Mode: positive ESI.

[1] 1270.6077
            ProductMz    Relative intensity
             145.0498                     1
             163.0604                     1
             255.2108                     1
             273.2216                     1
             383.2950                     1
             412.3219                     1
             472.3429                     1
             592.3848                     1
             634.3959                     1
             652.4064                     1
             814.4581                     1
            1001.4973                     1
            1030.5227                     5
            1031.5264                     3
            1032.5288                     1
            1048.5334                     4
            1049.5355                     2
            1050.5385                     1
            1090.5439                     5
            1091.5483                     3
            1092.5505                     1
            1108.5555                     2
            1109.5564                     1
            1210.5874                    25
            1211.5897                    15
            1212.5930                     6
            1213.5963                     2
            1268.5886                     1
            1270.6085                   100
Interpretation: Likely formula C58H95NO29 ([M+H]+, ion C58H96NO29+). Class: Steroids and steroid derivatives. (p = 0.89). RT = 4.0 min.
Annotated peaks: 145.0498: C6H9O4+ | 163.0604: C6H11O5+ | 1030.5227: C50H80NO21+ | 1031.5264: C47H83O24+ | 1048.5334: C50H82NO22+ | 1090.5439: C52H84NO23+ | 1108.5555: C52H86NO24+ | 1210.5874: C56H92NO27+ (C2H4O2 lost) | 1270.6085: C58H96NO29+ precursor
Candidates for C58H95NO29 [M+H]+, with the chance of each: Esculeoside A, CC(=O)OC1CC(COC2OC(CO)C(O)C(O)C2O)CNC12OC1CC3C4CCC5CC(OC6OC(CO)C(OC7OC(CO)C(O)C(OC8OCC(O)C(O)C8O)C7OC7OC(CO)C(O)C(O)C7O)C(O)C6O)CCC5(C)C4CCC3(C)C1C2C 0.47 | CC(=O)OC1C(OC2OC(CO)C(O)C(O)C2O)C(C)CNC12OC1CC3C4CCC5CC(OC6OC(CO)C(OC7OC(CO)C(O)C(OC8OCC(O)C(O)C8O)C7OC7OC(CO)C(O)C(O)C7O)C(O)C6O)CCC5(C)C4CCC3(C)C1C2C 0.09 | CC(=O)OC1CC(COC2OC(CO)C(O)C(O)C2O)CNC12OC1CC3C4CCC5CC(OC6OC(CO)C(OC7OC(CO)C(OC8OCC(O)C(O)C8O)C(O)C7OC7OC(CO)C(O)C(O)C7O)C(O)C6O)CCC5(C)C4CCC3(C)C1C2C 0.09 | CC(=O)OC1CC(COC2OC(CO)C(O)C(O)C2O)CNC12OC1CC3C4CCC5CC(OC6OC(CO)C(OC7OC(CO)C(O)C(O)C7OC7OC(CO)C(O)C(OC8OCC(O)C(O)C8O)C7O)C(O)C6O)CCC5(C)C4CCC3(C)C1C2C 0.06 | other 0.29

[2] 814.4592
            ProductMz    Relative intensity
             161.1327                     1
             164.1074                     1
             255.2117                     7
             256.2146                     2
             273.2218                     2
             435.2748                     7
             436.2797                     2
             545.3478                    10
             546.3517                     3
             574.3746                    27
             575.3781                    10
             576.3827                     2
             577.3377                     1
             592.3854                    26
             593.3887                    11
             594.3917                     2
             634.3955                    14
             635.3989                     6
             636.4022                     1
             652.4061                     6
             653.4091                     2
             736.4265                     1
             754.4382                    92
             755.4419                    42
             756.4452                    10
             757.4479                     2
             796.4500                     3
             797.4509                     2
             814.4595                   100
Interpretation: Neutral losses: C2H4O2 to 754.4382, C6H12O6 to 634.3955. No formula scored well. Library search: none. RT = 4.0 min

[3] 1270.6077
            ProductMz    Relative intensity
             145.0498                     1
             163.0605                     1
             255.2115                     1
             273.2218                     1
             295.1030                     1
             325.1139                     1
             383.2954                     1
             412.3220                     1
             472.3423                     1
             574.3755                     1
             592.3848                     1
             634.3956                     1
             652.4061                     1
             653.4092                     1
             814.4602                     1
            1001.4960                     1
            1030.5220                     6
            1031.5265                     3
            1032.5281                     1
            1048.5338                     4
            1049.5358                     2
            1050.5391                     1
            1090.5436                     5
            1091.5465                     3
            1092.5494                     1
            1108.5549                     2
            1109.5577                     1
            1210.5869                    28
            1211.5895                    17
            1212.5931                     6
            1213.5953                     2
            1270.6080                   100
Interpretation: Likely formula C58H95NO29 ([M+H]+, ion C58H96NO29+). Class: Steroids and steroid derivatives. (p = 0.89). RT = 4.0 min.
Annotated peaks: 145.0498: C6H9O4+ | 163.0605: C6H11O5+ | 472.3423: C29H46NO4+ | 1030.5220: C50H80NO21+ | 1048.5338: C50H82NO22+ | 1090.5436: C52H84NO23+ | 1108.5549: C52H86NO24+ | 1210.5869: C56H92NO27+ (C2H4O2 lost) | 1270.6080: C58H96NO29+ precursor
Candidates for C58H95NO29 [M+H]+, with the chance of each: Esculeoside A, CC(=O)OC1CC(COC2OC(CO)C(O)C(O)C2O)CNC12OC1CC3C4CCC5CC(OC6OC(CO)C(OC7OC(CO)C(O)C(OC8OCC(O)C(O)C8O)C7OC7OC(CO)C(O)C(O)C7O)C(O)C6O)CCC5(C)C4CCC3(C)C1C2C 0.47 | CC(=O)OC1C(OC2OC(CO)C(O)C(O)C2O)C(C)CNC12OC1CC3C4CCC5CC(OC6OC(CO)C(OC7OC(CO)C(O)C(OC8OCC(O)C(O)C8O)C7OC7OC(CO)C(O)C(O)C7O)C(O)C6O)CCC5(C)C4CCC3(C)C1C2C 0.09 | CC(=O)OC1CC(COC2OC(CO)C(O)C(O)C2O)CNC12OC1CC3C4CCC5CC(OC6OC(CO)C(OC7OC(CO)C(OC8OCC(O)C(O)C8O)C(O)C7OC7OC(CO)C(O)C(O)C7O)C(O)C6O)CCC5(C)C4CCC3(C)C1C2C 0.09 | CC(=O)OC1CC(COC2OC(CO)C(O)C(O)C2O)CNC12OC1CC3C4CCC5CC(OC6OC(CO)C(OC7OC(CO)C(O)C(O)C7OC7OC(CO)C(O)C(OC8OCC(O)C(O)C8O)C7O)C(O)C6O)CCC5(C)C4CCC3(C)C1C2C 0.06 | other 0.29

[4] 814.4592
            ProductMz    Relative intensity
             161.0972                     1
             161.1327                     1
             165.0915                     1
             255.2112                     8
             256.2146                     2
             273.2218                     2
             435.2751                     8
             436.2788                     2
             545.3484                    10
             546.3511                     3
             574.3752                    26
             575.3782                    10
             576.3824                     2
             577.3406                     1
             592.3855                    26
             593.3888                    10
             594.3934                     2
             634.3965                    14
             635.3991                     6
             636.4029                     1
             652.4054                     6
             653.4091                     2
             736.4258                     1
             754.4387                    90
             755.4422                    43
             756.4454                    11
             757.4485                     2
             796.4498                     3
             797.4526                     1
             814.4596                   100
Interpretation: Neutral losses: C2H4O2 to 754.4387, C6H12O6 to 634.3965. No formula scored well. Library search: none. RT = 4.0 min

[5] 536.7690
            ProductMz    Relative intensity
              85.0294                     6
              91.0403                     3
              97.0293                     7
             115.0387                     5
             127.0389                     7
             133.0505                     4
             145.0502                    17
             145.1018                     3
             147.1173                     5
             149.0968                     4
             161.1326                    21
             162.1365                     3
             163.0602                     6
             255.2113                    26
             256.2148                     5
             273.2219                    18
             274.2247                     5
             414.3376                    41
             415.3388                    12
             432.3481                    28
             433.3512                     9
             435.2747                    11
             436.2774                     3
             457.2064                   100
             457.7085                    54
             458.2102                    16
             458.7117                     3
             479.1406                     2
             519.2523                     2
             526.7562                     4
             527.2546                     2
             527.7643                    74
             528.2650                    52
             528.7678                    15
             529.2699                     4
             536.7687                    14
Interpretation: By mass alone: 161.1326 C12H17+, 145.0502 C6H9O4+. No formula scored well. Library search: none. RT = 4.0 min

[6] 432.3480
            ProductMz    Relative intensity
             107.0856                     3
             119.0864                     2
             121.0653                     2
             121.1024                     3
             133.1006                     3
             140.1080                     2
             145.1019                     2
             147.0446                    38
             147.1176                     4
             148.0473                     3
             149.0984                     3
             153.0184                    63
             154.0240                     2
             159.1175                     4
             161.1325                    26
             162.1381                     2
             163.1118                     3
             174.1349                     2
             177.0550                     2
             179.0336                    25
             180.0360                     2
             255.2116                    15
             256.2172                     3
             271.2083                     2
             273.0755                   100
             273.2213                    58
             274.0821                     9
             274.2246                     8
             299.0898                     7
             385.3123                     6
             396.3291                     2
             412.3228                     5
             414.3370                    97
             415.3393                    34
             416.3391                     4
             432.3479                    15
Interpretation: Likely formula C27H45NO3 ([M+H]+, ion C27H46NO3+). Class: Steroids and steroid derivatives. (p = 0.96). RT = 4.1 min.
Annotated peaks: 147.0446: C9H7O2+ | 147.1176: C11H15+ | 161.1325: C12H17+ | 255.2116: C19H27+ | 273.2213: C19H29O+ | 385.3123: C26H41O2+ (CH5NO lost) | 414.3370: C27H44NO2+ (H2O lost) | 432.3479: C27H46NO3+ precursor
Candidates for C27H45NO3 [M+H]+, with the chance of each: CC1CNC2(OC3CC4C5CCC6CC(O)CCC6(C)C5CCC4(C)C3C2C)C(O)C1 0.08 | CC1CNC2C(C)C3C(CC4C5CCC6CC(O)CCC6(C)C5CCC43C)OC2(O)C1 0.08 | CC1CNC2(CC1O)OC1CC3C4CCC5CC(O)CCC5(C)C4CCC3(C)C1C2C 0.03 | other 0.81

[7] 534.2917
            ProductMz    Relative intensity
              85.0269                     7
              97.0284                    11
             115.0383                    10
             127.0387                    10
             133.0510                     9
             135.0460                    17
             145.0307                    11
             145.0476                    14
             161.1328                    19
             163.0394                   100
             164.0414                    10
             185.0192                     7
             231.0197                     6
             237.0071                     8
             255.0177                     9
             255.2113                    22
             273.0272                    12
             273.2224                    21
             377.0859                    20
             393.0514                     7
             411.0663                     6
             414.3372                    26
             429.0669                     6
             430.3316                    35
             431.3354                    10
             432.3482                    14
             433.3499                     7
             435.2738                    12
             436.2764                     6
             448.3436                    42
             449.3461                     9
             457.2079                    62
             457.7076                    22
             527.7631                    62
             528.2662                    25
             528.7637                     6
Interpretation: By mass alone: 161.1328 C12H17+, 133.0510 C6H5N4+, 97.0284 C5H5O2+. No formula scored well. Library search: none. RT = 4.1 min

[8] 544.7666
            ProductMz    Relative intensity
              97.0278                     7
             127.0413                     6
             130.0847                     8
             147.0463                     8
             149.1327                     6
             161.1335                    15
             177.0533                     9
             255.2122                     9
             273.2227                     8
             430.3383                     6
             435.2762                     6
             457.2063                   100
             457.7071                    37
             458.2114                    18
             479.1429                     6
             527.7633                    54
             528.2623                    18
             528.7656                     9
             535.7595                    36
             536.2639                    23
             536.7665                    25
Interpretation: By mass alone: 161.1335 C12H17+, 149.1327 C11H17+. No formula scored well. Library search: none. RT = 4.1 min

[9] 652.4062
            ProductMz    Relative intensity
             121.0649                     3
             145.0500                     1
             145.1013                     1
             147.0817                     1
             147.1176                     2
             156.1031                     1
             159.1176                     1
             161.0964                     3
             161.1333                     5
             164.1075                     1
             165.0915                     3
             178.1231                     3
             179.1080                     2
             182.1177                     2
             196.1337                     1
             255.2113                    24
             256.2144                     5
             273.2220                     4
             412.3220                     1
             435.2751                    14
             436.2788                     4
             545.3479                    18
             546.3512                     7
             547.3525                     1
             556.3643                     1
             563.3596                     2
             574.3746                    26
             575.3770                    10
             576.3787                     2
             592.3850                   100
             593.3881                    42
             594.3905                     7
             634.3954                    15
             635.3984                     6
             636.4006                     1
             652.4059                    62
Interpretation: Likely formula C35H57NO10 ([M+H]+, ion C35H58NO10+). (p = 0.87). RT = 4.2 min.
Annotated peaks: 161.1333: C12H17+ | 255.2113: C19H27+ | 435.2751: C25H39O6+ | 545.3479: C32H49O7+ | 574.3746: C33H52NO7+ (C2H6O3 lost) | 592.3850: C33H54NO8+ (C2H4O2 lost) | 634.3954: C35H56NO9+ (H2O lost) | 652.4059: C35H58NO10+ precursor
Candidates for C35H57NO10 [M+H]+, with the chance of each: CC(=O)OC1CC(CO)CNC12OC1CC3C4CCC5CC(OC6OC(CO)C(O)C(O)C6O)CCC5(C)C4CCC3(C)C1C2C (in silico) 0.21 | other 0.79

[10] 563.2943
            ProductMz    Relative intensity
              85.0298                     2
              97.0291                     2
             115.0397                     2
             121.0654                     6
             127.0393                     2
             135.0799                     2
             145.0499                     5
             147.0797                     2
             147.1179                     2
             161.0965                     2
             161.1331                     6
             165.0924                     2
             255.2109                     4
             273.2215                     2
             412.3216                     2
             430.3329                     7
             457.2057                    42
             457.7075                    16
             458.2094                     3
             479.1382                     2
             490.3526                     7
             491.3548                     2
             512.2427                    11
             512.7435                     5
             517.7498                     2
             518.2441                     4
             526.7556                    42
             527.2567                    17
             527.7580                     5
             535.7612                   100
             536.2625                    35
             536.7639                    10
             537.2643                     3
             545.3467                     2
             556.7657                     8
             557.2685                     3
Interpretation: By mass alone: 161.1331 C12H17+, 121.0654 C8H9O+. No formula scored well. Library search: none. RT = 4.2 min

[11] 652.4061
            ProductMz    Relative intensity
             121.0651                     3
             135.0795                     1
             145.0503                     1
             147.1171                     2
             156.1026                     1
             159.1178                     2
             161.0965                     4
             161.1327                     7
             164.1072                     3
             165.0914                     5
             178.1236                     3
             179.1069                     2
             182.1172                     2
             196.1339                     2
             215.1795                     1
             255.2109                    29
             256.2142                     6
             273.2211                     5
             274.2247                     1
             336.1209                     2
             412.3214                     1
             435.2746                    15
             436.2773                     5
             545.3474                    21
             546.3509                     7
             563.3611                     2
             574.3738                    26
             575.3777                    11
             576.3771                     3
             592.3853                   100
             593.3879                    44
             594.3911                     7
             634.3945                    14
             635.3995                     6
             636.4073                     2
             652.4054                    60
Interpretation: Likely formula C35H57NO10 ([M+H]+, ion C35H58NO10+). (p = 0.87). RT = 4.2 min.
Annotated peaks: 161.0965: C11H13O+ | 161.1327: C12H17+ | 165.0914: C10H13O2+ | 255.2109: C19H27+ | 273.2211: C19H29O+ | 435.2746: C25H39O6+ | 545.3474: C32H49O7+ | 574.3738: C33H52NO7+ (C2H6O3 lost) | 592.3853: C33H54NO8+ (C2H4O2 lost) | 634.3945: C35H56NO9+ (H2O lost) | 652.4054: C35H58NO10+ precursor
Candidates for C35H57NO10 [M+H]+, with the chance of each: CC(=O)OC1CC(CO)CNC12OC1CC3C4CCC5CC(OC6OC(CO)C(O)C(O)C6O)CCC5(C)C4CCC3(C)C1C2C (in silico) 0.21 | other 0.79

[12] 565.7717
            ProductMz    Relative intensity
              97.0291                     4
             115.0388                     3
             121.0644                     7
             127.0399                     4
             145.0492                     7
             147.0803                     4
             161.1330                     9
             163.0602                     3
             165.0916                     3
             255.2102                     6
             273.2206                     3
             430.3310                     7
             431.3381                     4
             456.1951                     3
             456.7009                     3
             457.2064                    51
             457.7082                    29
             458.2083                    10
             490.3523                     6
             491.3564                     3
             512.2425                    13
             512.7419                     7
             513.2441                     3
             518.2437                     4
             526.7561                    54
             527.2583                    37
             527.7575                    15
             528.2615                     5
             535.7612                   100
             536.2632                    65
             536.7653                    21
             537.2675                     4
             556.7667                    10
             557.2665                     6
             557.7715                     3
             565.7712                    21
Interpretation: Neutral losses: CH2O to 535.7612. By mass alone: 161.1330 C12H17+. No formula scored well. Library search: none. RT = 4.2 min

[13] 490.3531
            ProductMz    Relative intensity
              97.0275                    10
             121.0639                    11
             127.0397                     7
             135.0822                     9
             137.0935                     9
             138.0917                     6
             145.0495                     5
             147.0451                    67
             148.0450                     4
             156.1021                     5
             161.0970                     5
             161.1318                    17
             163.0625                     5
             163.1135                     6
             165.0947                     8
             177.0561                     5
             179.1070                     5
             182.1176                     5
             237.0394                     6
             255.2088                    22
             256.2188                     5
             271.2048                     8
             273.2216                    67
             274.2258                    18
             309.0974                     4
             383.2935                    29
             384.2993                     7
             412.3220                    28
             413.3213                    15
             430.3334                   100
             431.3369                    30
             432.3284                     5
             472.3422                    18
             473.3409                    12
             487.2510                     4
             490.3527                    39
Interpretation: Likely formula C29H47NO5 ([M+H]+, ion C29H48NO5+). Class: Steroids and steroid derivatives. A better scan would help confirm this. (p = 0.88). RT = 4.2 min.
Annotated peaks: 127.0397: C6H7O3+ | 138.0917: C8H12NO+ | 145.0495: C6H9O4+ | 147.0451: C9H7O2+ | 156.1021: C8H14NO2+ | 161.0970: C11H13O+ | 177.0561: C10H9O3+ | 179.1070: C11H15O2+ | 182.1176: C10H16NO2+ | 273.2216: C19H29O+ | 412.3220: C27H42NO2+ (C2H6O3 lost) | 430.3334: C27H44NO3+ (C2H4O2 lost) | 472.3422: C29H46NO4+ (H2O lost) | 490.3527: C29H48NO5+ precursor
Candidates for C29H47NO5 [M+H]+, with the chance of each: CC(=O)OC1CC(CO)CNC12OC1CC3C4CCC5CC(O)CCC5(C)C4CCC3(C)C1C2C (in silico) 0.15 | other 0.85

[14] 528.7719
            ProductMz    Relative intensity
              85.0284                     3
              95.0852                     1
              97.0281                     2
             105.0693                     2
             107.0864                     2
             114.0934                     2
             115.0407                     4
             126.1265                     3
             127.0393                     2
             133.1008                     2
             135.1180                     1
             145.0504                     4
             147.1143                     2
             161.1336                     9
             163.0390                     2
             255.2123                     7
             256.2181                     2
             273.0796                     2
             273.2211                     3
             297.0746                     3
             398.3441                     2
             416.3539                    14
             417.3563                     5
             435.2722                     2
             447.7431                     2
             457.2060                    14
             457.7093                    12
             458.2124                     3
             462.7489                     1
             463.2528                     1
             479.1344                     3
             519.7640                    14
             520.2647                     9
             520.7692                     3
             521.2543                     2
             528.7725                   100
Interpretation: By mass alone: 127.0393 C6H7O3+, 107.0864 C8H11+, 95.0852 C7H11+, 85.0284 C4H5O2+. No formula scored well. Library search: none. RT = 4.3 min

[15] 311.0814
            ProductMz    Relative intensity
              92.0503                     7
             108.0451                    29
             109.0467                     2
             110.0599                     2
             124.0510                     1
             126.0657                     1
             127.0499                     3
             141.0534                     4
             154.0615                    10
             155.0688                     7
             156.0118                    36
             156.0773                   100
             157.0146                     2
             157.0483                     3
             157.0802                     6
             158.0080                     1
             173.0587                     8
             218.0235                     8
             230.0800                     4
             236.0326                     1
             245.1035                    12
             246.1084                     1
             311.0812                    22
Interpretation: [M+H]+ of C12H14N4O4S, probably Sulfadimethoxine, COc1cc(NS(=O)(=O)c2ccc(N)cc2)nc(OC)n1. Class: Benzene and substituted derivatives. (p = 0.79). RT = 4.3 min.
Annotated peaks: 92.0503: C6H6N+ | 108.0451: C6H6NO+ | 154.0615: C6H8N3O2+ | 156.0118: C6H6NO2S+ | 156.0773: C6H10N3O2+ | 218.0235: C6H8N3O4S+ (C6H7N lost) | 245.1035: C12H13N4O2+ (H2O2S lost) | 311.0812: C12H15N4O4S+ precursor
Candidates for C12H14N4O4S [M+H]+, with the chance of each: Sulfadimethoxine, COc1cc(NS(=O)(=O)c2ccc(N)cc2)nc(OC)n1 0.79 | sulphamoprine, COc1cc(OC)nc(NS(=O)(=O)c2ccc(N)cc2)n1 0.09 | Sulfadoxine, COc1ncnc(NS(=O)(=O)c2ccc(N)cc2)c1OC 0.05 | other 0.07

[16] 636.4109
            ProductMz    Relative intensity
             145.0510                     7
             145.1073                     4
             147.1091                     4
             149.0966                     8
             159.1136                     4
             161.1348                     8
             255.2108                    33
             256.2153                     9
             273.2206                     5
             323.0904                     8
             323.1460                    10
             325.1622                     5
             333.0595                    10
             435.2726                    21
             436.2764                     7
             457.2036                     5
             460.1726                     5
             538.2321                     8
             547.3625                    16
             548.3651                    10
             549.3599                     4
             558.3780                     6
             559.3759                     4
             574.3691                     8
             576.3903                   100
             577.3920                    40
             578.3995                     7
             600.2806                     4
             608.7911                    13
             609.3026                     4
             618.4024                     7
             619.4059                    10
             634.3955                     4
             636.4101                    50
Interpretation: Neutral losses: C2H4O2 to 576.3903. By mass alone: 149.0966 C10H13O+, 145.0510 C7H5N4+. No formula scored well. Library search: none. RT = 4.3 min

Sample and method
Source: Solanum lycopersicum
MS platform: maXis
Sample metadata: organic: yes; material: tomato fruit; setting: Home Garden; strain: cherry tomato; treatment: fresh; extract: ethanol-water (19:1); method: C18 reverse phase, positive ESI, maXis Impact
Dataset: Sytem wide MS class 2018 Food group 2 tomato
